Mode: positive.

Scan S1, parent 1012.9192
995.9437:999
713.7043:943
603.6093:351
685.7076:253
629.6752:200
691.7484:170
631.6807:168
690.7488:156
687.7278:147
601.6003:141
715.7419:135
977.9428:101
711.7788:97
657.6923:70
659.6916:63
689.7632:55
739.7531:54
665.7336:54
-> The ion is C65H122NO6+. A better scan would help confirm this. RT = 73.2 min

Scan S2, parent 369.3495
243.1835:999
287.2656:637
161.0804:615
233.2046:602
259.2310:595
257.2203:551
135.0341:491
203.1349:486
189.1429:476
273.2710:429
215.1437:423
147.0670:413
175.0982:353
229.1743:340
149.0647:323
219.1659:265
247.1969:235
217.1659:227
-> The ion is C27H45+. A better scan would help confirm this. Much of the strong signal is not assigned to this ion. RT = 73.2 min

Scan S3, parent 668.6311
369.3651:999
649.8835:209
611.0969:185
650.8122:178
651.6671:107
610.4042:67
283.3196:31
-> The ion is C45H82NO2+. A better scan would help confirm this. RT = 73.2 min

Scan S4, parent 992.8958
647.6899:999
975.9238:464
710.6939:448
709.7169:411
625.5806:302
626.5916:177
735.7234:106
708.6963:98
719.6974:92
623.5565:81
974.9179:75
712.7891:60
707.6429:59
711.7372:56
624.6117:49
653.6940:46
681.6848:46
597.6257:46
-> Ion formula probably C65H118NO5+. A better scan would help confirm this. RT = 73.3 min

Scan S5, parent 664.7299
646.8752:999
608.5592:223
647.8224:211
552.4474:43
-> Reads as inorganic or metal-containing ion. Estimated probability 0.80. RT = 73.3 min

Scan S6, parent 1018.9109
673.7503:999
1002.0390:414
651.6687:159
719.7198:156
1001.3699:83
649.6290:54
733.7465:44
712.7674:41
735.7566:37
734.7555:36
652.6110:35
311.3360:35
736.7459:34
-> Ion formula probably C67H120NO5+. A better scan would help confirm this. RT = 73.3 min

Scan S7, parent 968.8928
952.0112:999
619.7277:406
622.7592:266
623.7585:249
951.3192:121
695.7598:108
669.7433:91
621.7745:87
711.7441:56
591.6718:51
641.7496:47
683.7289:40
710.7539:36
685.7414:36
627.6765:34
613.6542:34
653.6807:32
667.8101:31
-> Ion formula probably C63H118NO5+. A better scan would help confirm this. RT = 73.3 min

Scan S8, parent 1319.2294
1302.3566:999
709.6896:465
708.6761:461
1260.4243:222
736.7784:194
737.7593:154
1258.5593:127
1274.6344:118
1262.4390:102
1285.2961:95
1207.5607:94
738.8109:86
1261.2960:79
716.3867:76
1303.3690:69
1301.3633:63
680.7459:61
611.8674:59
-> Ion formula probably C90H160NO4+. Another ion of the same compound would help confirm this. Much of the strong signal is not assigned to this ion. RT = 73.3 min

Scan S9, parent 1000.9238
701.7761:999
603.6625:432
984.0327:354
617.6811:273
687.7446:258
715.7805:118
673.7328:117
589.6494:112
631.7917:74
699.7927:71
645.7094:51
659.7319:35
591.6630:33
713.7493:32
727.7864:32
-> Ion formula probably C64H122NO6+. Estimated probability 0.56. RT = 73.4 min

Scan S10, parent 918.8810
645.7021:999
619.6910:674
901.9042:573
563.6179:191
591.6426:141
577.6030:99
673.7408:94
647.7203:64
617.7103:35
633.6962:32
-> Ion formula probably C59H116NO5+. A better scan would help confirm this. RT = 73.5 min

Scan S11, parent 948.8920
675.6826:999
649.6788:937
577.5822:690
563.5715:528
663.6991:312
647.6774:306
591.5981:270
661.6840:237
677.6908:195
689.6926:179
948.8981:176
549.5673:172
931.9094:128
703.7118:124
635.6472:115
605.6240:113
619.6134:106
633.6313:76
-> The ion is C60H118NO6+. A better scan would help confirm this. RT = 73.5 min

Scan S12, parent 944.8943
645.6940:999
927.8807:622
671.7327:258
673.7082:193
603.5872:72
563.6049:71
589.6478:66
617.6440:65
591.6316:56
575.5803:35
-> Ion formula probably C61H118NO5+. A better scan would help confirm this. RT = 73.5 min

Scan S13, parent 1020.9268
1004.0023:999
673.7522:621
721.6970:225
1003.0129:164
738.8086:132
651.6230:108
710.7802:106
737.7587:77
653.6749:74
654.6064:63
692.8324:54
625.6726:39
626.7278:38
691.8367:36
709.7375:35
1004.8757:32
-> Ion formula probably C67H122NO5+. A better scan would help confirm this. RT = 73.5 min

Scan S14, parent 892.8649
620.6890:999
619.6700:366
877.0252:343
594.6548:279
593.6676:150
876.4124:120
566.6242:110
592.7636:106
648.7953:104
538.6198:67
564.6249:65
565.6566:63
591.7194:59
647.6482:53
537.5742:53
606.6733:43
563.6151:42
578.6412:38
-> Ion formula probably C57H114NO5+. RT = 73.5 min

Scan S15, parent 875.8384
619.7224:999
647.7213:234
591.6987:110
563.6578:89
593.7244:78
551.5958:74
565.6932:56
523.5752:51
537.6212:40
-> The ion is C57H111O5+. A better scan would help confirm this. RT = 73.6 min

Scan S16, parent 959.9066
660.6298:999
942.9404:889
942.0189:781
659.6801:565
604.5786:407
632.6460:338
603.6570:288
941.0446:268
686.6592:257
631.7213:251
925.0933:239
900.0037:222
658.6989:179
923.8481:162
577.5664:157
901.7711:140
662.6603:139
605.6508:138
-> Ion formula probably C61H119N2O5+. Another ion of the same compound would help confirm this. RT = 73.6 min

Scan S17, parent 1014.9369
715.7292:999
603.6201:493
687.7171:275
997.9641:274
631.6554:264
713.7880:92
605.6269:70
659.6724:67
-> Ion formula probably C65H124NO6+. A better scan would help confirm this. RT = 73.6 min

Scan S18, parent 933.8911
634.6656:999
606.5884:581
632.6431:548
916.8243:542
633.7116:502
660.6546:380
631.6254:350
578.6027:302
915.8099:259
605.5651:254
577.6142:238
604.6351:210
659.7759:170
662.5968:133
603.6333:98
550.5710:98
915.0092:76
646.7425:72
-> Ion formula probably C59H117N2O5+. A better scan would help confirm this. RT = 73.6 min

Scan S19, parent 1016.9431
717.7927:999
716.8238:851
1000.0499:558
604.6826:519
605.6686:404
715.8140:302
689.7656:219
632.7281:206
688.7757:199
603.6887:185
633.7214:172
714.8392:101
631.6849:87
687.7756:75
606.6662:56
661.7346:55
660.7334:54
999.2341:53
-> Ion formula probably C65H124NO6+. What was isolated is the M+2 isotope of that ion. RT = 73.7 min

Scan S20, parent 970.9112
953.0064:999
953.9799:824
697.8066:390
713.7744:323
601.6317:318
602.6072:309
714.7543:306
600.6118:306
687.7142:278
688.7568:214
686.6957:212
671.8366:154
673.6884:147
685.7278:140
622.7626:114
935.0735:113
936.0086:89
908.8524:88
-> Ion formula probably C63H120NO5+. A better scan would help confirm this. RT = 73.7 min

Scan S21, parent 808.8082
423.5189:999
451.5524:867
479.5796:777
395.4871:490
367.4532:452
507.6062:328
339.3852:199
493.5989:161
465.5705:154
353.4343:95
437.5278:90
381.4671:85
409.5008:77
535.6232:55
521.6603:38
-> Ion formula probably C52H106NO4+. A better scan would help confirm this. RT = 73.7 min

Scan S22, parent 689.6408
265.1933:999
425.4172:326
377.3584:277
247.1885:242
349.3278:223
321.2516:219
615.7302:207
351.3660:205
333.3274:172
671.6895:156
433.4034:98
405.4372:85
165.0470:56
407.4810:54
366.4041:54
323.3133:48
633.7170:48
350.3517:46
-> Ion formula probably C45H85O4+. A better scan would help confirm this. RT = 73.7 min

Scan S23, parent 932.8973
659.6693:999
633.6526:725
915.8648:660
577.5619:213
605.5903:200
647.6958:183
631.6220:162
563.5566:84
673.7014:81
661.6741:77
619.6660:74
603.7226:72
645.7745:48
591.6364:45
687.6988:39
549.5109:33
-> Ion formula probably C60H118NO5+. RT = 73.8 min

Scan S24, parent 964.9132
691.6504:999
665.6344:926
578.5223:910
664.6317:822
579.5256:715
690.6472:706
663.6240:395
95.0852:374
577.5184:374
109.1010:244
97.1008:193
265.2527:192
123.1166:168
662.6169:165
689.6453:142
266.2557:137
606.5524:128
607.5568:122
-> Ion formula probably C61H120NO6+. What was isolated is the M+2 isotope of that ion. RT = 73.8 min

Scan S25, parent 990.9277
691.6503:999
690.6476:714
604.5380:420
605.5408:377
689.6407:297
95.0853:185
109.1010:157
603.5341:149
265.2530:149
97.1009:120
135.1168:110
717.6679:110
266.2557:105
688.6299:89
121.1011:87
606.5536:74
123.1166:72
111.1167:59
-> Low-mass fragments fit 135.1168 C10H15+, 121.1011 C9H13+, 109.1010 C8H13+, 97.1009 C7H13+, 95.0853 C7H11+. RT = 73.8 min

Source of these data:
Organism or sample type: Homo sapiens
MS platform: LTQ Orbitrap Velos
Study design: Human Calu-3 2B4 lung cells were mock-treated or infected with MERS-CoV variants (icMERS, RFP-reporter, and deletion mutants delta16, delta35, delta4b) and sampled over a time course. Lipid extracts were analysed to study the host lipidome response to infection.
Treatment: MERS-CoV delta35 mutant infection
Method: lipidomics, positive mode
Material: Calu-3 2B4 cells
Time: 7 hours
Study: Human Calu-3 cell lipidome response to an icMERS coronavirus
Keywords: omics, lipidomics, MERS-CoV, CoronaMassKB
